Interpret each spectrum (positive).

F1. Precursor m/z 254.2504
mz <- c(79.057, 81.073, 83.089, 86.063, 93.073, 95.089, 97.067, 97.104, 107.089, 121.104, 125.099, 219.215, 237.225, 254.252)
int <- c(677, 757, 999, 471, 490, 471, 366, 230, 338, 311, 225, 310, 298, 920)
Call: Losses from the precursor: NH3 to 237.225, H2O + NH3 to 219.215. No formula scored well. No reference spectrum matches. Eluted at 3.0 min.

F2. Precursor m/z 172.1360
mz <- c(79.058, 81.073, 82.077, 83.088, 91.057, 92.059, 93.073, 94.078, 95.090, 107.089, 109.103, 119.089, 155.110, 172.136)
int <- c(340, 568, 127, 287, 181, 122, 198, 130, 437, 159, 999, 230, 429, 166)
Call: Losses from the precursor: NH3 to 155.110, C3H9NO2 to 81.073. No formula scored well. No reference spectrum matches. Eluted at 3.0 min.

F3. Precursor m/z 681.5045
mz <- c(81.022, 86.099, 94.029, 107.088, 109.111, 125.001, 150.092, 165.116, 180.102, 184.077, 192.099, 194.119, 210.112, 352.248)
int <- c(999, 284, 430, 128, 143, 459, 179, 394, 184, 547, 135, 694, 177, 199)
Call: By mass alone: 150.092 C9H12NO+. No formula scored well. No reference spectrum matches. Eluted at 3.1 min.

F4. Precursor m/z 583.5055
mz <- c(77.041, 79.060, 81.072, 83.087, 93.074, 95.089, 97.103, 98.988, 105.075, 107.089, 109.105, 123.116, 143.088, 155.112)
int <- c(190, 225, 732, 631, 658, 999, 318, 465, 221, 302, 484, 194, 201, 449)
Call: By mass alone: 83.087 C6H11+. No formula scored well. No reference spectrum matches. Eluted at 3.1 min.

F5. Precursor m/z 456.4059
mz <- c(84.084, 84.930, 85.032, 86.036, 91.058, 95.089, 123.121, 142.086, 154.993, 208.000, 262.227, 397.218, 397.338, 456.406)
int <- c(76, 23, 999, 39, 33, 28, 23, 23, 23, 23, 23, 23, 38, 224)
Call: Composition C27H54NO4+; not identified further. A better scan would help confirm this. Much of the strong signal is not assigned to this ion. Eluted at 3.1 min.

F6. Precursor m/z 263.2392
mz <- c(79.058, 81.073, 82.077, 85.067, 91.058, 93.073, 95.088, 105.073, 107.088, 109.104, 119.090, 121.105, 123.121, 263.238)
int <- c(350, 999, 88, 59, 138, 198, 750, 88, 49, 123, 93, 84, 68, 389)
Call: Composition C18H31O+; not identified further. Much of the strong signal is not assigned to this ion. Eluted at 3.2 min.

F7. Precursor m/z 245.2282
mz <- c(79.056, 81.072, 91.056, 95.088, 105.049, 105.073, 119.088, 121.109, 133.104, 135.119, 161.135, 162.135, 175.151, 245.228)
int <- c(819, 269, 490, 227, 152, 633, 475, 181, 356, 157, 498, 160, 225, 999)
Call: Tentative composition C18H29+. This ion alone may not settle the call. Much of the strong signal is not assigned to this ion. Eluted at 3.2 min.

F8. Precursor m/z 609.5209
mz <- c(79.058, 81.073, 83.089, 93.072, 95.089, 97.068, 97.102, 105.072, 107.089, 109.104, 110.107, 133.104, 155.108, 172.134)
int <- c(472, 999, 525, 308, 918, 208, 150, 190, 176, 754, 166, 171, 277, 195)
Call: By mass alone: 172.134 C9H18NO2+, 155.108 C9H15O2+, 97.102 C7H13+. No formula scored well. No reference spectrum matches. Eluted at 3.2 min.

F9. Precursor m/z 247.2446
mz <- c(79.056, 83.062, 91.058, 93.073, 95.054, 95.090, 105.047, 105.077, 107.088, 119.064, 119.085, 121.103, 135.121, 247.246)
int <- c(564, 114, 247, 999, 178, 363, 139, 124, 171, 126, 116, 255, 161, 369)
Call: No formula scored well. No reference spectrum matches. Eluted at 3.4 min.

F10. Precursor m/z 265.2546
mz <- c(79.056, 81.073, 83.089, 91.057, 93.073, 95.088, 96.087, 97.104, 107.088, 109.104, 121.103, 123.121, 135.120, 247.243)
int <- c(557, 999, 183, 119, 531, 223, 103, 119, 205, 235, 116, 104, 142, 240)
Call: Losses from the precursor: H2O to 247.243. No formula scored well. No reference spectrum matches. Eluted at 3.4 min.

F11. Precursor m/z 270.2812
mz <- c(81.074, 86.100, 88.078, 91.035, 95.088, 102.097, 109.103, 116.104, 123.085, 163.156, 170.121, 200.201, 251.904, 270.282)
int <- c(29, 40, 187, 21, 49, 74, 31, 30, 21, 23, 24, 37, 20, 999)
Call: No formula scored well. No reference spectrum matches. Eluted at 3.4 min.

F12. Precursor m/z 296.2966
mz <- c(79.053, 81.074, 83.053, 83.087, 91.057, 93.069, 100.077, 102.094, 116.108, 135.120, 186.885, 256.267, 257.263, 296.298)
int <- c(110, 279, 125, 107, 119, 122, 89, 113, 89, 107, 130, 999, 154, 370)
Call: Tentative composition C19H38NO+. A better scan would help confirm this. Much of the strong signal is not assigned to this ion. Eluted at 3.5 min.

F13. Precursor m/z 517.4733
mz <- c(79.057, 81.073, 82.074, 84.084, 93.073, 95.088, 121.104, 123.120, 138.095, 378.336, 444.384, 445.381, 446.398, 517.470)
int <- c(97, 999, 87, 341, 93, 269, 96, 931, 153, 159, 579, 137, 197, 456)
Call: Tentative composition C33H61N2O2+. Much of the strong signal is not assigned to this ion. Eluted at 3.6 min.

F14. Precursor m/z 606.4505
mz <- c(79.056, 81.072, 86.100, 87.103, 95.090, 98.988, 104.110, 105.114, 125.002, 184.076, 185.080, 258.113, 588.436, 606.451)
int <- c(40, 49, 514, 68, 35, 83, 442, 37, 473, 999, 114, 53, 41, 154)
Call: Probably LPC 24:1, C32H64NO7P, as [M+H]+. (p = 0.73). Eluted at 3.6 min.
Peaks:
m/z 184.076 C12H10NO+
m/z 588.436 C32H63NO6P+
m/z 606.451 C32H65NO7P+ precursor

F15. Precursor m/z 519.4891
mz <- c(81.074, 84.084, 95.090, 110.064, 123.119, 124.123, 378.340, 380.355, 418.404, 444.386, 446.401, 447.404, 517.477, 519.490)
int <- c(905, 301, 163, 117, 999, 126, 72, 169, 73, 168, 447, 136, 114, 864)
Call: Tentative composition C33H63N2O2+. Much of the strong signal is not assigned to this ion. Eluted at 3.7 min.

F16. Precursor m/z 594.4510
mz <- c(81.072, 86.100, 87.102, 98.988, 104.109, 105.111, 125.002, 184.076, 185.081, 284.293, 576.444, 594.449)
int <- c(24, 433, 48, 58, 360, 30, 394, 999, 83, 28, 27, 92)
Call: Likely formula C31H64NO7P ([M+H]+, ion C31H65NO7P+). Likely class: Glycerophospholipids. (p = 0.97). Eluted at 3.7 min.
Peaks:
m/z 184.076 C12H10NO+
m/z 594.449 C31H65NO7P+ precursor

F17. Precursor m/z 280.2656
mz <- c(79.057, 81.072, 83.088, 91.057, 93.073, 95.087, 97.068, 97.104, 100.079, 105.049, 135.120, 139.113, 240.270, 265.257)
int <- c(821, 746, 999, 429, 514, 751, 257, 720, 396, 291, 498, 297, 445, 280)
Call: Tentative composition C18H34NO+. A better scan would help confirm this. Much of the strong signal is not assigned to this ion. Eluted at 3.7 min.

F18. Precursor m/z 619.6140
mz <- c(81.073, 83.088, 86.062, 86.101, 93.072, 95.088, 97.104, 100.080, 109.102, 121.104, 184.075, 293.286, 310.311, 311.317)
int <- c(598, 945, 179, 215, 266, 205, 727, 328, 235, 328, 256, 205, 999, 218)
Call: Tentative composition C40H79N2O2+. A better scan would help confirm this. Much of the strong signal is not assigned to this ion. Eluted at 3.8 min.

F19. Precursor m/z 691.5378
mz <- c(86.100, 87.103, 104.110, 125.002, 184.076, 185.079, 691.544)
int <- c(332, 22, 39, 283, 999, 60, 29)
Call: Tentative composition C37H76N2O7P+. (p = 0.62). Eluted at 3.9 min.
Peaks:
m/z 184.076 C12H10NO+
m/z 691.544 C37H76N2O7P+ precursor

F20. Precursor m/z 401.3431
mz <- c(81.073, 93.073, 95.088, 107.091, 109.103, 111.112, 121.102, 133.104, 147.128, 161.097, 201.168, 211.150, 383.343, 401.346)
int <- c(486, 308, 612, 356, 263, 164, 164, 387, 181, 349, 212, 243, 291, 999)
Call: By mass alone: 121.102 C9H13+. No formula scored well. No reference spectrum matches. Eluted at 3.9 min.

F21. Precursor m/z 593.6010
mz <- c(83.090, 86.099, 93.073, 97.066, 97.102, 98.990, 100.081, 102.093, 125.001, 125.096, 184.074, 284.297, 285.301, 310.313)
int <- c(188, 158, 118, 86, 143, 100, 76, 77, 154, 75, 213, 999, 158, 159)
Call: By mass alone: 97.102 C7H13+. Candidate ion formulas, none certain: C38H77N2O2+ (41% of fragment height). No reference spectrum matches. Eluted at 3.9 min.

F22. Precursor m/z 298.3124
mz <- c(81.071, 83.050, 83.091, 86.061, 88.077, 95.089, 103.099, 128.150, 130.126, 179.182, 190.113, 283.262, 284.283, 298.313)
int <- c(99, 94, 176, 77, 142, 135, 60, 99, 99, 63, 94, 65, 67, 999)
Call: Tentative composition C19H40NO+. A better scan would help confirm this. Eluted at 3.9 min.

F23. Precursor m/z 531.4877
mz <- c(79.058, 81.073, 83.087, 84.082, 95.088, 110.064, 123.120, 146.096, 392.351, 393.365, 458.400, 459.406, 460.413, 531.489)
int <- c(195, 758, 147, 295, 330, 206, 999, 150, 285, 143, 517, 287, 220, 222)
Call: No formula scored well. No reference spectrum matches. Eluted at 4.0 min.

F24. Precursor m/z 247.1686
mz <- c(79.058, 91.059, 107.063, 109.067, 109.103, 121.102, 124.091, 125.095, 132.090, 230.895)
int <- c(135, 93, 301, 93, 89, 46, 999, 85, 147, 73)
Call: Tentative composition C12H19N6+. A better scan would help confirm this. Much of the strong signal is not assigned to this ion. Eluted at 4.0 min.

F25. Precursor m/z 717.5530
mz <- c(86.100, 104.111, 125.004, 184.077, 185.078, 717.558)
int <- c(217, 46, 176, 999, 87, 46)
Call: Tentative composition C39H78N2O7P+. Eluted at 4.0 min.
Peaks:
m/z 184.077 C12H10NO+
m/z 717.558 C39H78N2O7P+ precursor

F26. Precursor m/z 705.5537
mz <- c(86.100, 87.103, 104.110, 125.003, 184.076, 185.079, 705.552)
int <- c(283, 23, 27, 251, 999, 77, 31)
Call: Likely formula C38H77N2O7P ([M+H]+, ion C38H78N2O7P+). (p = 0.73). Eluted at 4.1 min.
Peaks:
m/z 184.076 C12H10NO+
m/z 705.552 C38H78N2O7P+ precursor

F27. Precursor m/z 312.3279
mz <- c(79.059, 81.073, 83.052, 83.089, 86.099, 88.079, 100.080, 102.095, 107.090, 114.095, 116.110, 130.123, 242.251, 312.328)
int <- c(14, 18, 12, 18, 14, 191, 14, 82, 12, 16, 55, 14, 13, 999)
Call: Composition C20H42NO+; not identified further. Eluted at 4.2 min.

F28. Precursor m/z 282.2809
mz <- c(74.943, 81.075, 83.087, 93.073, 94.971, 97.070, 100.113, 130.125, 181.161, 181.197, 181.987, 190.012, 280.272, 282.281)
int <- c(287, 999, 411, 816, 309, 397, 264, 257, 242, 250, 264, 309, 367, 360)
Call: Tentative composition C18H36NO+. A better scan would help confirm this. Much of the strong signal is not assigned to this ion. Eluted at 4.2 min.

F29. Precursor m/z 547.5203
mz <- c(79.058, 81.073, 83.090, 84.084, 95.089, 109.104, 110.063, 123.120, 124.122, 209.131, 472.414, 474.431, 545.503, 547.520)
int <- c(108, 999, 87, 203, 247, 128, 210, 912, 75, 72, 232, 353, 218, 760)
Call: Tentative composition C35H67N2O2+. Much of the strong signal is not assigned to this ion. Eluted at 4.3 min.

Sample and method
MS platform: maXis
Run type: pooled QC
Project: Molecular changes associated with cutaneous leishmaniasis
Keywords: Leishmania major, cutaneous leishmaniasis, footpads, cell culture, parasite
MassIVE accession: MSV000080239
